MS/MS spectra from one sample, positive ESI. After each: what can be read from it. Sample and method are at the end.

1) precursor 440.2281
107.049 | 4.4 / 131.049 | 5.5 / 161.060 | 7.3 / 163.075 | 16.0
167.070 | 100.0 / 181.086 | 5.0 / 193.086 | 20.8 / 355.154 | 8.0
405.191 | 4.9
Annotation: Tentatively 5,5'-Dimethoxysecoisolariciresinol, COc1cc(CC(CO)C(CO)Cc2cc(OC)c(O)c(OC)c2)cc(OC)c1O (C22H30O8, [M+NH4]+). Likely class: Dibenzylbutane lignans. It comes off at 3.1 min.
Ranked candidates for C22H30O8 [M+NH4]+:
- 5,5'-Dimethoxysecoisolariciresinol, COc1cc(CC(CO)C(CO)Cc2cc(OC)c(O)c(OC)c2)cc(OC)c1O 54%
- none of these 46%
Fragment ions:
- 405.191 = C22H29O7+ (H2O + NH3 lost)
- 355.154 = C21H23O5+ (CH11NO3 lost)
- 193.086 = C11H13O3+
- 181.086 = C10H13O3+
- 167.070 = C9H11O3+
- 163.075 = C10H11O2+
- 161.060 = C10H9O2+
- 131.049 = C9H7O+
- 107.049 = C7H7O+

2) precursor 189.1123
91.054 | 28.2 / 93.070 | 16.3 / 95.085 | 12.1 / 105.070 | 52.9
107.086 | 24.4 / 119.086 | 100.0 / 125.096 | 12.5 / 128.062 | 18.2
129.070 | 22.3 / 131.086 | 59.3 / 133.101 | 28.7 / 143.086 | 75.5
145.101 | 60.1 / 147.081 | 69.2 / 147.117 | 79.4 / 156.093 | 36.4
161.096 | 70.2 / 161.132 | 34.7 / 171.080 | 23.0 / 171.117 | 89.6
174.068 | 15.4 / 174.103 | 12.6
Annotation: Ion C9H17O4+, likely [M+H]+ of C9H16O4; structure open. It comes off at 3.1 min.

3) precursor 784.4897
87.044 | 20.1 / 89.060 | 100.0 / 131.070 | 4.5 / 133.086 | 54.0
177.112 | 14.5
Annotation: Likely HO-PEG17-OH, OCCOCCOCCOCCOCCOCCOCCOCCOCCOCCOCCOCCOCCOCCOCCOCCOCCO (C34H70O18, [M+NH4]+). It comes off at 3.2 min.
Ranked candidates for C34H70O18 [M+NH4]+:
- HO-PEG17-OH, OCCOCCOCCOCCOCCOCCOCCOCCOCCOCCOCCOCCOCCOCCOCCOCCOCCO 87%
- none of these 13%
Fragment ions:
- 177.112 = C8H17O4+ (*CCOCCOCCOCCO)
- 133.086 = C6H13O3+ (*CCOCCOCCO)
- 131.070 = C6H11O3+
- 89.060 = C4H9O2+ (*CCOCCO)
- 87.044 = C4H7O2+

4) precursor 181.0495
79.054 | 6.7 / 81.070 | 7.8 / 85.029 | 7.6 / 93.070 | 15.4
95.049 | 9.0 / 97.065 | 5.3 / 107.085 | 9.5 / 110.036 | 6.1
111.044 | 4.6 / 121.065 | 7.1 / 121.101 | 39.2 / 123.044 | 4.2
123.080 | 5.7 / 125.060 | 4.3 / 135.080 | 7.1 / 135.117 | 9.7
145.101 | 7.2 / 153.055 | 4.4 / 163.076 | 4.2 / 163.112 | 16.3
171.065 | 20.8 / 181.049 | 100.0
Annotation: Composition C9H9O4+; not identified further. It comes off at 3.2 min.

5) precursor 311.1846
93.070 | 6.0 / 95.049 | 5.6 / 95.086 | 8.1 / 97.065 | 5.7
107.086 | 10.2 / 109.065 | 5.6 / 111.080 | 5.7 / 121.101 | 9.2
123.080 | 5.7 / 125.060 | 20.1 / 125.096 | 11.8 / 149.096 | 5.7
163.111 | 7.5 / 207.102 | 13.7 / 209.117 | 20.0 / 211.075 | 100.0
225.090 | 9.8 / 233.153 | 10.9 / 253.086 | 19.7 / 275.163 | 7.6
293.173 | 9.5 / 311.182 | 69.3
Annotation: Probably not a sample metabolite as such: calcium adduct ion, CaC11H31N2O5+. It comes off at 3.2 min.

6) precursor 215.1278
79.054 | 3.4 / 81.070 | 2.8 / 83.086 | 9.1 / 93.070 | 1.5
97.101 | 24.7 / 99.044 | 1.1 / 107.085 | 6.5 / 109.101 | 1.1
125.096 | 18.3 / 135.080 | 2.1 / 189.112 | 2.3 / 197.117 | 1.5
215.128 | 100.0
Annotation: Tentatively Ethylene azelate, O=C1CCCCCCCC(=O)OCCO1 (C11H18O4, [M+H]+). It comes off at 3.2 min.
Ranked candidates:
- Ethylene azelate, O=C1CCCCCCCC(=O)OCCO1 as [M+H]+ 52%
- 9-(2-hydroxyethoxy)-9-oxononanoic acid, O=C(O)CCCCCCCC(=O)OCCO as [M+H-H2O]+ (in silico) 5%
- none of these 43%
Fragment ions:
- 215.128 = C11H19O4+ precursor
- 197.117 = C11H17O3+ (H2O lost)
- 189.112 = C9H17O4+ (C2H2 lost)
- 135.080 = C9H11O+ (C2H8O3 lost)
- 125.096 = C8H13O+ (C3H6O3 lost)
- 109.101 = C8H13+ (C3H6O4 lost)
- 107.085 = C8H11+ (C3H8O4 lost)
- 99.044 = C5H7O2+ (C6H12O2 lost)
- 97.101 = C7H13+ (C4H6O4 lost)
- 93.070 = C7H9+ (C4H10O4 lost)
- 83.086 = C6H11+ (C5H8O4 lost)
- 81.070 = C6H9+ (C5H10O4 lost)
- 79.054 = C6H7+ (C5H12O4 lost)

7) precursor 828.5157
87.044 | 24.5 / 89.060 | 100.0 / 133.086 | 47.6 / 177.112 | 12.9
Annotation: Likely OCCOCCOCCOCCOCCOCCOCCOCCOCCOCCOCCOCCOCCOCCOCCOCCOCCOCCO (C36H74O19, [M+NH4]+). Likely class: Organooxygen compounds. It comes off at 3.2 min.
Ranked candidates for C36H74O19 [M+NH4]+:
- OCCOCCOCCOCCOCCOCCOCCOCCOCCOCCOCCOCCOCCOCCOCCOCCOCCOCCO 70%
- none of these 30%
Fragment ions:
- 177.112 = C8H17O4+ (*CCOCCOCCOCCO)
- 133.086 = C6H13O3+ (*CCOCCOCCO)
- 89.060 = C4H9O2+ (*CCOCCO)
- 87.044 = C4H7O2+

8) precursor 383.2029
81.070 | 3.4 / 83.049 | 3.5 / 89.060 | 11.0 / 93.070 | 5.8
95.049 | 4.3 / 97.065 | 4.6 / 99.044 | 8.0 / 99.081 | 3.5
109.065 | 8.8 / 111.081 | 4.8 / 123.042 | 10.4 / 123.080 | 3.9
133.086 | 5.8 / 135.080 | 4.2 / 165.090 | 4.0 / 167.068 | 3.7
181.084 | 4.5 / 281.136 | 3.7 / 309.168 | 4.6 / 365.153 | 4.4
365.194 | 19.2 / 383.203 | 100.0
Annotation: Tentative composition C18H32NaO7+. A better scan would help confirm this. It comes off at 3.2 min.
Fragment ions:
- 383.203 = C18H32NaO7+ precursor
- 365.194 = C18H30NaO6+ (H2O lost)
- 309.168 = C15H26NaO5+ (C3H6O2 lost)
- 281.136 = C13H22NaO5+ (C5H10O2 lost)
- 181.084 = C8H14NaO3+
- 167.068 = C7H12NaO3+
- 165.090 = C10H13O2+
- 135.080 = C9H11O+
- 133.086 = C6H13O3+
- 123.080 = C8H11O+
- 123.042 = C5H8NaO2+
- 111.081 = C7H11O+
- 109.065 = C7H9O+
- 99.081 = C6H11O+
- 99.044 = C5H7O2+
- 97.065 = C6H9O+
- 95.049 = C6H7O+
- 93.070 = C7H9+
- 89.060 = C4H9O2+
- 83.049 = C5H7O+
- 81.070 = C6H9+

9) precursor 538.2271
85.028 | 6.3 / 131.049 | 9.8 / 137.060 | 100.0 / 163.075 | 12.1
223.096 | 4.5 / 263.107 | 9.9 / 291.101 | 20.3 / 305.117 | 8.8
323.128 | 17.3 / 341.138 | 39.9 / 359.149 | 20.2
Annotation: Tentatively Matairesinoside, COc1cc(CC2COC(=O)C2Cc2ccc(OC3OC(CO)C(O)C(O)C3O)c(OC)c2)ccc1O or a related isomer (C26H32O11, [M+NH4]+). Likely class: Lignan glycosides. It comes off at 3.2 min.
Ranked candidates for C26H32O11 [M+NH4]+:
- Matairesinoside, COc1cc(CC2COC(=O)C2Cc2ccc(OC3OC(CO)C(O)C(O)C3O)c(OC)c2)ccc1O 52%
- Styraxlignolide d, COc1cc(CC2C(=O)OCC2Cc2ccc(OC3OC(CO)C(O)C(O)C3O)c(OC)c2)ccc1O 8%
- none of these 40%
Fragment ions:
- 359.149 = C20H23O6+ (C6H13NO5 lost)
- 341.138 = C20H21O5+ (C6H15NO6 lost)
- 291.101 = C19H15O3+
- 263.107 = C18H15O2+
- 223.096 = C12H15O4+
- 163.075 = C10H11O2+
- 137.060 = C8H9O2+
- 131.049 = C9H7O+
- 85.028 = C4H5O2+

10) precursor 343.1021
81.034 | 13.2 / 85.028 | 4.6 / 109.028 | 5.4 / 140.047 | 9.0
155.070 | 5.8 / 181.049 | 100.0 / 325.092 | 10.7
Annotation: Tentatively COc1cc(C(=O)OCC2OC(O)C(O)C(O)C2O)cc(OC)c1O or a related isomer (C15H20O10, [M+H-H2O]+). Likely class: Tannins. It comes off at 3.3 min.
Ranked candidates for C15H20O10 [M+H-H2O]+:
- COc1cc(C(=O)OCC2OC(O)C(O)C(O)C2O)cc(OC)c1O 59%
- Benzoic acid + 1O, 2MeO, O-Hex, COc1cc(C(=O)OC2OC(CO)C(O)C(O)C2O)cc(OC)c1O 5%
- none of these 36%
Fragment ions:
- 325.092 = C15H17O8+ (H2O lost)
- 181.049 = C9H9O4+ (C6H10O5 lost)
- 155.070 = C8H11O3+ (C7H8O6 lost)
- 109.028 = C6H5O2+
- 85.028 = C4H5O2+
- 81.034 = C5H5O+

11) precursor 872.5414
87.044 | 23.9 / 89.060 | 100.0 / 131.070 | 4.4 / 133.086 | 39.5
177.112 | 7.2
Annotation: Likely OCCOCCOCCOCCOCCOCCOCCOCCOCCOCCOCCOCCOCCOCCOCCOCCOCCOCCOCCO (C38H78O20, [M+NH4]+). It comes off at 3.3 min.
Ranked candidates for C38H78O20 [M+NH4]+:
- OCCOCCOCCOCCOCCOCCOCCOCCOCCOCCOCCOCCOCCOCCOCCOCCOCCOCCOCCO 73%
- none of these 27%
Fragment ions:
- 177.112 = C8H17O4+ (*CCOCCOCCOCCO)
- 133.086 = C6H13O3+ (*CCOCCOCCO)
- 131.070 = C6H11O3+
- 89.060 = C4H9O2+ (*CCOCCO)
- 87.044 = C4H7O2+

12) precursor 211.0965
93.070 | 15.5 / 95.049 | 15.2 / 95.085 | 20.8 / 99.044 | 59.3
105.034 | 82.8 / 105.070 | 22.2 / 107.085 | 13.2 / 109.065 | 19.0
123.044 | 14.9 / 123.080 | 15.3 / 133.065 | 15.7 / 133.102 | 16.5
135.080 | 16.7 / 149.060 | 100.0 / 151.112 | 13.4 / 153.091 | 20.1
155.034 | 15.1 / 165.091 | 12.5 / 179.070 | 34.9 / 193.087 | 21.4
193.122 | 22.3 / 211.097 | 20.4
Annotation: Tentatively 2-(2-Hydroxyethoxy)ethyl benzoate, O=C(OCCOCCO)c1ccccc1 (C11H14O4, [M+H]+). Likely class: Benzene and substituted derivatives. It comes off at 3.3 min.
Ranked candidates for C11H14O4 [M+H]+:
- 2-(2-Hydroxyethoxy)ethyl benzoate, O=C(OCCOCCO)c1ccccc1 54%
- none of these 46%
Fragment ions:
- 211.097 = C11H15O4+ precursor
- 193.087 = C11H13O3+ (H2O lost)
- 179.070 = C10H11O3+ (CH4O lost)
- 165.091 = C10H13O2+ (CH2O2 lost)
- 155.034 = C7H7O4+ (C4H8 lost)
- 153.091 = C9H13O2+ (C2H2O2 lost)
- 149.060 = C9H9O2+ (C2H6O2 lost)
- 135.080 = C9H11O+ (C2H4O3 lost)
- 133.102 = C10H13+ (CH2O4 lost)
- 133.065 = C9H9O+ (C2H6O3 lost)
- 123.080 = C8H11O+ (C3H4O3 lost)
- 123.044 = C7H7O2+ (C4H8O2 lost)
- 109.065 = C7H9O+ (C4H6O3 lost)
- 107.085 = C8H11+ (C3H4O4 lost)
- 105.070 = C8H9+ (C3H6O4 lost)
- 105.034 = C7H5O+ (C4H10O3 lost)
- 99.044 = C5H7O2+ (C6H8O2 lost)
- 95.085 = C7H11+ (C4H4O4 lost)
- 95.049 = C6H7O+ (C5H8O3 lost)
- 93.070 = C7H9+ (C4H6O4 lost)

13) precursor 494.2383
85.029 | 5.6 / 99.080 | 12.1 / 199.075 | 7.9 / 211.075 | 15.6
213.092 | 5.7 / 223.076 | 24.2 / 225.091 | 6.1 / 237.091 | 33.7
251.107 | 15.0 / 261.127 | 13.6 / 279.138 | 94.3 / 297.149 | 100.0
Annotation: Tentatively OCC1OC(OC2CCc3ccc(O)c(c3)-c3cc(ccc3O)CCC(O)C2)C(O)C(O)C1O or a related isomer (C25H32O9, [M+NH4]+). It comes off at 3.3 min.
Ranked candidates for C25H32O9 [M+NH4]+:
- OCC1OC(OC2CCc3ccc(O)c(c3)-c3cc(ccc3O)CCC(O)C2)C(O)C(O)C1O 26%
- none of these 74%
Fragment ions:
- 297.149 = C19H21O3+ (C6H15NO6 lost)
- 261.127 = C19H17O+
- 251.107 = C17H15O2+
- 237.091 = C16H13O2+
- 225.091 = C15H13O2+
- 223.076 = C15H11O2+
- 213.092 = C14H13O2+
- 211.075 = C14H11O2+
- 199.075 = C13H11O2+
- 99.080 = C6H11O+
- 85.029 = C4H5O2+

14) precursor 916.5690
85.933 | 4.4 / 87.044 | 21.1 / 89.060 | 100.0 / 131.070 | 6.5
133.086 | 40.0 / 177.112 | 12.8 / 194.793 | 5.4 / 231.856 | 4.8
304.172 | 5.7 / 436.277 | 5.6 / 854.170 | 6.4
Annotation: Likely OCCOCCOCCOCCOCCOCCOCCOCCOCCOCCOCCOCCOCCOCCOCCOCCOCCOCCOCCOCCO (C40H82O21, [M+NH4]+). It comes off at 3.3 min.
Ranked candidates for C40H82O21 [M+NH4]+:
- OCCOCCOCCOCCOCCOCCOCCOCCOCCOCCOCCOCCOCCOCCOCCOCCOCCOCCOCCOCCO 76%
- none of these 24%
Fragment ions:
- 177.112 = C8H17O4+ (*CCOCCOCCOCCO)
- 133.086 = C6H13O3+ (*CCOCCOCCO)
- 131.070 = C6H11O3+
- 89.060 = C4H9O2+ (*CCOCCO)
- 87.044 = C4H7O2+

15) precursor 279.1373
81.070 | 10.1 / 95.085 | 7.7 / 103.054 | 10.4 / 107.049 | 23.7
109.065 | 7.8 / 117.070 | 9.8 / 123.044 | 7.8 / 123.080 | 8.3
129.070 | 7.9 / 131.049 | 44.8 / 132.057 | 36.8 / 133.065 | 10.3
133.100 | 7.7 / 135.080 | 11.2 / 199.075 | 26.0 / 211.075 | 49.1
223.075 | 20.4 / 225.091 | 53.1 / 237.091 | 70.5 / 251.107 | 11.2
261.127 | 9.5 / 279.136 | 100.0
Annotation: Neutral losses: C2H4 to 251.107, C3H6 to 237.091, C4H8 to 223.075, C5H8 to 211.075. Ranked ion formulas (unconfirmed): C19H19O2+ (score 0.81, explains 97%); C11H23N2O4S+ (score 0.17, explains 97%). Under C19H19O2+: fragments: 261.127 C19H17O+, 251.107 C17H15O2+, 237.091 C16H13O2+, 225.091 C15H13O2+, 223.075 C15H11O2+, 211.075 C14H11O2+, 199.075 C13H11O2+, 135.080 C9H11O+, 133.100 C10H13+, 133.065 C9H9O+, 131.049 C9H7O+, 129.070 C10H9+, 123.080 C8H11O+, 123.044 C7H7O2+, 117.070 C9H9+, 109.065 C7H9O+, 107.049 C7H7O+, 103.054 C8H7+, 95.085 C7H11+, 81.070 C6H9+. It comes off at 3.3 min.

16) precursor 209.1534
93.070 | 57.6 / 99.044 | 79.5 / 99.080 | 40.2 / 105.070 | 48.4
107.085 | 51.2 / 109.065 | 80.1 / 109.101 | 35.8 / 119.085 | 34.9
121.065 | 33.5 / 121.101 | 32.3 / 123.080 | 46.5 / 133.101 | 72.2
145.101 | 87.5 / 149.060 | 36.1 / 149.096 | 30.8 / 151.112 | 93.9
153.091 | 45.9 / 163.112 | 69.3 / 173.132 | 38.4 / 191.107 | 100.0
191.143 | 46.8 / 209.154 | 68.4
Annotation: Ion C13H21O2+, likely [M+H]+ of C13H20O2; structure open. It comes off at 3.4 min.
Fragment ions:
- 209.154 = C13H21O2+ precursor
- 191.143 = C13H19O+ (H2O lost)
- 173.132 = C13H17+ (2 H2O lost)
- 163.112 = C11H15O+ (C2H6O lost)
- 153.091 = C9H13O2+ (C4H8 lost)
- 151.112 = C10H15O+ (C3H6O lost)
- 149.096 = C10H13O+ (C3H8O lost)
- 145.101 = C11H13+ (C2H8O2 lost)
- 133.101 = C10H13+ (C3H8O2 lost)
- 123.080 = C8H11O+ (C5H10O lost)
- 121.101 = C9H13+ (C4H8O2 lost)
- 121.065 = C8H9O+ (C5H12O lost)
- 119.085 = C9H11+ (C4H10O2 lost)
- 109.101 = C8H13+ (C5H8O2 lost)
- 109.065 = C7H9O+ (C6H12O lost)
- 107.085 = C8H11+ (C5H10O2 lost)
- 105.070 = C8H9+ (C5H12O2 lost)
- 99.080 = C6H11O+ (C7H10O lost)
- 99.044 = C5H7O2+ (C8H14 lost)
- 93.070 = C7H9+ (C6H12O2 lost)

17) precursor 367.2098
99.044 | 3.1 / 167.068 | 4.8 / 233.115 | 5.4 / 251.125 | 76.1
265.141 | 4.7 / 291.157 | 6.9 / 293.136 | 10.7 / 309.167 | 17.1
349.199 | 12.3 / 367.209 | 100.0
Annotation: Ion C18H32NaO6+, likely [M+Na]+ of C18H32O6; structure open. It comes off at 3.4 min.
Fragment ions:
- 367.209 = C18H32NaO6+ precursor
- 349.199 = C18H30NaO5+ (H2O lost)
- 309.167 = C15H26NaO5+ (C3H6O lost)
- 293.136 = C14H22NaO5+ (C4H10O lost)
- 291.157 = C15H24NaO4+ (C3H8O2 lost)
- 265.141 = C13H22NaO4+ (C5H10O2 lost)
- 251.125 = C12H20NaO4+ (C6H12O2 lost)
- 233.115 = C12H18NaO3+ (C6H14O3 lost)
- 167.068 = C7H12NaO3+
- 99.044 = C5H7O2+

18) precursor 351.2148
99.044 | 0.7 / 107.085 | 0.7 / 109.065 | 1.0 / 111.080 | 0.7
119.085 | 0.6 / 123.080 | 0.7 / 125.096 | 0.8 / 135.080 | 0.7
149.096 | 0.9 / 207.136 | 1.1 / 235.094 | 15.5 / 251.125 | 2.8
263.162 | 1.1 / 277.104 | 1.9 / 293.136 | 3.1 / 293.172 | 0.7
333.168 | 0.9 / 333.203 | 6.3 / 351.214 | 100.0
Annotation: Ion C18H32NaO5+, likely [M+Na]+ of C18H32O5; structure open. It comes off at 3.4 min.
Fragment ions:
- 351.214 = C18H32NaO5+ precursor
- 333.203 = C18H30NaO4+ (H2O lost)
- 293.172 = C15H26NaO4+ (C3H6O lost)
- 293.136 = C14H22NaO5+ (C4H10 lost)
- 263.162 = C14H24NaO3+ (C4H8O2 lost)
- 251.125 = C12H20NaO4+ (C6H12O lost)
- 235.094 = C11H16NaO4+ (C7H16O lost)
- 207.136 = C11H20NaO2+ (C7H12O3 lost)
- 149.096 = C10H13O+
- 135.080 = C9H11O+
- 125.096 = C8H13O+
- 123.080 = C8H11O+
- 119.085 = C9H11+
- 111.080 = C7H11O+
- 109.065 = C7H9O+
- 107.085 = C8H11+
- 99.044 = C5H7O2+

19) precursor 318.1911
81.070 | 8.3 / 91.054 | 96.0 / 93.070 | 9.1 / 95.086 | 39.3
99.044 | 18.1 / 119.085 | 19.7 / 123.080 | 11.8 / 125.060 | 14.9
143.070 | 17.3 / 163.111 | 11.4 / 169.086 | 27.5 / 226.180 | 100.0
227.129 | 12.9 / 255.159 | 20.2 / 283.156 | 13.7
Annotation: Tentative composition C15H28NO6+. It comes off at 3.5 min.
Ranked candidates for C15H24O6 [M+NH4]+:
- CC1CCC2C(C)(O)C(O)OC3OC4(C)CCC1C32OO4 16%
- CC1CCC2C(C)C(OO)OC3OC4(C)CCC1C32OO4 3%
- none of these 81%
Fragment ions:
- 255.159 = C14H23O4+ (CH5NO2 lost)
- 227.129 = C15H17NO+•
- 226.180 = C13H24NO2+ (C2H4O4 lost)
- 169.086 = C9H13O3+ (C6H15NO3 lost)
- 163.111 = C11H15O+ (C4H13NO5 lost)
- 143.070 = C7H11O3+ (C8H17NO3 lost)
- 125.060 = C7H9O2+ (C8H19NO4 lost)
- 123.080 = C8H11O+ (C7H17NO5 lost)
- 119.085 = C9H11+ (C6H17NO6 lost)
- 99.044 = C5H7O2+
- 95.086 = C7H11+
- 93.070 = C7H9+
- 91.054 = C7H7+
- 81.070 = C6H9+

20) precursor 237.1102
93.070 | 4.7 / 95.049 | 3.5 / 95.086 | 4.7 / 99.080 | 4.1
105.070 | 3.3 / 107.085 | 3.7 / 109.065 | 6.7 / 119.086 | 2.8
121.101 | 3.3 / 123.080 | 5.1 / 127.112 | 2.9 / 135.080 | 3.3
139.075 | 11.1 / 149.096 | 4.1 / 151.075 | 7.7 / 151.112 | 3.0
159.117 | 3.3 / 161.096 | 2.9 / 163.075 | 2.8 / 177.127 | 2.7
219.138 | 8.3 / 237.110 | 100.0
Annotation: Tentative composition C11H18NaO4+. Another ion of the same compound would help confirm this. It comes off at 3.5 min.
Fragment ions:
- 237.110 = C11H18NaO4+ precursor
- 163.075 = C10H11O2+ (CH7NaO2 lost)
- 161.096 = C11H13O+ (H5NaO3 lost)
- 151.112 = C10H15O+ (CH3NaO3 lost)
- 151.075 = C9H11O2+ (C2H7NaO2 lost)
- 149.096 = C10H13O+ (CH5NaO3 lost)
- 139.075 = C8H11O2+ (C3H7NaO2 lost)
- 135.080 = C9H11O+ (C2H7NaO3 lost)
- 127.112 = C8H15O+ (C3H3NaO3 lost)
- 123.080 = C8H11O+ (C3H7NaO3 lost)
- 121.101 = C9H13+ (C2H5NaO4 lost)
- 119.086 = C9H11+ (C2H7NaO4 lost)
- 109.065 = C7H9O+ (C4H9NaO3 lost)
- 107.085 = C8H11+ (C3H7NaO4 lost)
- 105.070 = C8H9+ (C3H9NaO4 lost)
- 99.080 = C6H11O+ (C5H7NaO3 lost)
- 95.086 = C7H11+ (C4H7NaO4 lost)
- 95.049 = C6H7O+ (C5H11NaO3 lost)
- 93.070 = C7H9+ (C4H9NaO4 lost)

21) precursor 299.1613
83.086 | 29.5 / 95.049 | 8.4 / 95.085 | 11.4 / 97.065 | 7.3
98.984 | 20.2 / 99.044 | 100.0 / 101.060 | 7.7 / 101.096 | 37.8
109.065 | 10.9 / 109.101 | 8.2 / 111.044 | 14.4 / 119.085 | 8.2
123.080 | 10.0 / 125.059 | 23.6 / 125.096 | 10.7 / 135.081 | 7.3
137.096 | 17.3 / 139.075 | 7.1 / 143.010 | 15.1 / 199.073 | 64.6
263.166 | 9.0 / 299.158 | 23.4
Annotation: [M+H]+ of C12H27O6P; probably Bis(2-butoxyethyl) hydrogen phosphate, CCCCOCCOP(=O)(O)OCCOCCCC or a near isomer. Likely class: Organic phosphoric acids and derivatives. It comes off at 3.6 min.
Ranked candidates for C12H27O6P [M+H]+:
- Bis(2-butoxyethyl) hydrogen phosphate, CCCCOCCOP(=O)(O)OCCOCCCC 42%
- none of these 58%
Fragment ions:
- 199.073 = C6H16O5P+ (C6H12O lost)
- 143.010 = C2H8O5P+ (C10H20O lost)
- 139.075 = C8H11O2+ (C4H17O4P lost)
- 137.096 = C9H13O+ (C3H15O5P lost)
- 135.081 = C9H11O+ (C3H17O5P lost)
- 125.096 = C8H13O+ (C4H15O5P lost)
- 125.059 = C7H9O2+ (C5H19O4P lost)
- 123.080 = C8H11O+ (C4H17O5P lost)
- 119.085 = C9H11+ (C3H17O6P lost)
- 111.044 = C6H7O2+ (C6H21O4P lost)
- 109.101 = C8H13+ (C4H15O6P lost)
- 109.065 = C7H9O+ (C5H19O5P lost)
- 101.096 = C6H13O+ (C6H15O5P lost)
- 101.060 = C5H9O2+ (C7H19O4P lost)
- 99.044 = C5H7O2+
- 98.984 = H4O4P+
- 97.065 = C6H9O+
- 95.085 = C7H11+
- 95.049 = C6H7O+
- 83.086 = C6H11+

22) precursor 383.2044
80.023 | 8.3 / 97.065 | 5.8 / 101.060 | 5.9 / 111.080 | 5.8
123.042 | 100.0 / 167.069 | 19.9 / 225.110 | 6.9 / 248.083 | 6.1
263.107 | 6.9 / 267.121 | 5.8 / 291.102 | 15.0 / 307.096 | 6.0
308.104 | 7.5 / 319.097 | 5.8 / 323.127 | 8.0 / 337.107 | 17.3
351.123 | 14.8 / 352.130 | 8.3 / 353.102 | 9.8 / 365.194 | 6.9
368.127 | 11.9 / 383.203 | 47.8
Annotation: Ion C18H32NaO7+, likely [M+Na]+ of C18H32O7; structure open. Another ion of the same compound would help confirm this. It comes off at 3.6 min.
Fragment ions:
- 383.203 = C18H32NaO7+ precursor
- 365.194 = C18H30NaO6+ (H2O lost)
- 267.121 = C12H20NaO5+ (C6H12O2 lost)
- 225.110 = C10H18NaO4+ (C8H14O3 lost)
- 167.069 = C7H12NaO3+
- 123.042 = C5H8NaO2+
- 111.080 = C7H11O+
- 101.060 = C5H9O2+
- 97.065 = C6H9O+

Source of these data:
Source given for the study: Homo sapiens
Acquired on: Q Exactive
This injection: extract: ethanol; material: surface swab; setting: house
Dataset: Homechem LCMS data
Keywords: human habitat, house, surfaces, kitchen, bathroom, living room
